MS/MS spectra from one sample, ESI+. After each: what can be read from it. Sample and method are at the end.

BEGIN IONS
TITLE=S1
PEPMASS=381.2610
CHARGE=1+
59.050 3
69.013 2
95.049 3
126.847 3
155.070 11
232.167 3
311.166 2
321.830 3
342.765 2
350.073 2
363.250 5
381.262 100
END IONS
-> Mass differences fit H2O to 363.250. Low-mass fragments fit 155.070 C8H11O3+, 95.049 C6H7O+, 59.050 C3H7O+. Candidate ion formulas, none certain: C20H38NaO5+ 0.29. Elutes at 232 s.

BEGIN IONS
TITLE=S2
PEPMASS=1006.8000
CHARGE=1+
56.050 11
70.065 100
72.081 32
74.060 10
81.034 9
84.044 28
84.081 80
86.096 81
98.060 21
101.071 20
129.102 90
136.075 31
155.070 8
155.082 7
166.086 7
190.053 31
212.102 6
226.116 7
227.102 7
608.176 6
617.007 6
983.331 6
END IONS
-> Low-mass fragments fit 155.082 C7H11N2O2+, 155.070 C8H11O3+, 136.075 C8H10NO+, 129.102 C6H13N2O+, 101.071 C4H9N2O+, 98.060 C5H8NO+, 86.096 C5H12N+, 84.081 C5H10N+, 84.044 C4H6NO+, 81.034 C5H5O+, 74.060 C3H8NO+, 72.081 C4H10N+, 70.065 C4H8N+, 56.050 C3H6N+. Commonly read as 136.075 (tyrosine immonium), 86.096 (leucine or isoleucine immonium), 84.081 (lysine or pipecolate immonium), though other structures fit. Elutes at 243 s.

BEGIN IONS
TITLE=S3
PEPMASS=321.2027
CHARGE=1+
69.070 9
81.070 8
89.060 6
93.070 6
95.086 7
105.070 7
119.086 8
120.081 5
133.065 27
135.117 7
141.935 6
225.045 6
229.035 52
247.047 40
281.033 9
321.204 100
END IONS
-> Low-mass fragments fit 135.117 C10H15+, 120.081 C8H10N+, 119.086 C9H11+, 105.070 C8H9+, 95.086 C7H11+, 93.070 C7H9+, 89.060 C4H9O2+, 81.070 C6H9+, 69.070 C5H9+. Elutes at 247 s.

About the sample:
Species: Homo sapiens
MS platform: Q Exactive
Sample: time: 19:00 h; extract: 80% methanol; material: saliva
Study: SEED - Saliva Dataset
MassIVE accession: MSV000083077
